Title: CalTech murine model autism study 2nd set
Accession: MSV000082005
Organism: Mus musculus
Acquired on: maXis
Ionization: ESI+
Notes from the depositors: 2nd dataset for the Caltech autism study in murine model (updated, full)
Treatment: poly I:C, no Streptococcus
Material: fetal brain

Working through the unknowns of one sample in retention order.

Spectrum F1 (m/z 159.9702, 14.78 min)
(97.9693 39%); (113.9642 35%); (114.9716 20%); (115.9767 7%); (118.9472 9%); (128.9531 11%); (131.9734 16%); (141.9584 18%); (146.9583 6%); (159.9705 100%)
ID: Reads as inorganic or metal-containing ion. Confidence 0.80.

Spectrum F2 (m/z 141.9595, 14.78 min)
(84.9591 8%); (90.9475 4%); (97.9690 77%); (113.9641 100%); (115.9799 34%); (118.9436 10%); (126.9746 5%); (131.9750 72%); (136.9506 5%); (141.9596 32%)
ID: Reads as inorganic or metal-containing ion. Confidence 0.80.

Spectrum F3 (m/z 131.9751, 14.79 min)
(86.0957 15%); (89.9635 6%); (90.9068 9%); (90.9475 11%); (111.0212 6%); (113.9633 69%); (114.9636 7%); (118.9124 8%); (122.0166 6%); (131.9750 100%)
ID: Probably not a sample metabolite as such: iron adduct ion, FeC2H6NO2+. A better scan would help confirm this. Confidence 0.91.

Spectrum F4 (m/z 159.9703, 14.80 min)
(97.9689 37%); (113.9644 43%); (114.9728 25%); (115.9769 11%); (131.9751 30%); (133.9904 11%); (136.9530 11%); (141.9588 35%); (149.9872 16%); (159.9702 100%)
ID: Reads as inorganic or metal-containing ion. Confidence 0.80.

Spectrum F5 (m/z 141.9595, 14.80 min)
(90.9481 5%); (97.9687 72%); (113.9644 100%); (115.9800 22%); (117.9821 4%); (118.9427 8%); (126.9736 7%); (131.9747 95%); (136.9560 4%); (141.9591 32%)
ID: Reads as inorganic or metal-containing ion. Confidence 0.80.

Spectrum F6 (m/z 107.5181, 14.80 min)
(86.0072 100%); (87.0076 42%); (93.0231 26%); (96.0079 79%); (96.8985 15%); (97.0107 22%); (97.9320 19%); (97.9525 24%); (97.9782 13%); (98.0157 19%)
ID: Formula: undetermined. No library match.

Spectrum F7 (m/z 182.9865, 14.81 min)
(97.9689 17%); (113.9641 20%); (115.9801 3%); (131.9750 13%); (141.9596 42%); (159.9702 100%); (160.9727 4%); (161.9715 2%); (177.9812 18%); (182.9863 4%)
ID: Reads as inorganic or metal-containing ion. Confidence 0.80.

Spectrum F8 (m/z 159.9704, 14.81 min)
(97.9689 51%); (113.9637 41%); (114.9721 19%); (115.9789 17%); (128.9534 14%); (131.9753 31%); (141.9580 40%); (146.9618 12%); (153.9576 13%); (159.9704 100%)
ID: Reads as inorganic or metal-containing ion. Confidence 0.80.

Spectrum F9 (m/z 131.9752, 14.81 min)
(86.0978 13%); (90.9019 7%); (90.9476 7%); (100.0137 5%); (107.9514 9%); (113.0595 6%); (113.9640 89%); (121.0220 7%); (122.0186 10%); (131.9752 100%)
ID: Reads as inorganic or metal-containing ion. Confidence 0.80.

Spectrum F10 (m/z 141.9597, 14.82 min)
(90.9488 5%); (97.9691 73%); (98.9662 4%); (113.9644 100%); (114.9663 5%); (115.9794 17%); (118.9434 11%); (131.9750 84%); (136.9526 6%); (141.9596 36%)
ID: Reads as inorganic or metal-containing ion. Confidence 0.80.

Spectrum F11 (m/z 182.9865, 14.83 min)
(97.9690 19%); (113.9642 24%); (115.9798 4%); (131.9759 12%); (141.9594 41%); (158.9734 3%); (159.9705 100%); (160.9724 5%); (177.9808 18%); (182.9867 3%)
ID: Reads as inorganic or metal-containing ion. Confidence 0.80.

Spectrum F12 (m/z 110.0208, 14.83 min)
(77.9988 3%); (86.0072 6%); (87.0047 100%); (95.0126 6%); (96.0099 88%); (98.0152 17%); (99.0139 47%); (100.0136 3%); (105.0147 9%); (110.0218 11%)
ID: Probably not a sample metabolite as such: magnesium adduct ion, MgC2H4N3O+. A better scan would help confirm this. Confidence 0.89.

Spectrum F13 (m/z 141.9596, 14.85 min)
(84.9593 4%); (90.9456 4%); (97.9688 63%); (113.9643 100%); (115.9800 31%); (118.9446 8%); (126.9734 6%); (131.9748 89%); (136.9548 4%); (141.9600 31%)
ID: Reads as inorganic or metal-containing ion. Confidence 0.80.

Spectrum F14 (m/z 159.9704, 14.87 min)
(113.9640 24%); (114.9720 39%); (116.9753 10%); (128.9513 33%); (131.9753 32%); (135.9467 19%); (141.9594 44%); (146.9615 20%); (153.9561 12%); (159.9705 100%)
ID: Reads as inorganic or metal-containing ion. Confidence 0.80.

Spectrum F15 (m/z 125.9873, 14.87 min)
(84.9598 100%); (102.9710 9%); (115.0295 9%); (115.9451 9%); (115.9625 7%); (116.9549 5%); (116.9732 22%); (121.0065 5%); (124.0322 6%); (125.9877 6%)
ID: Reads as inorganic or metal-containing ion. Confidence 0.80.
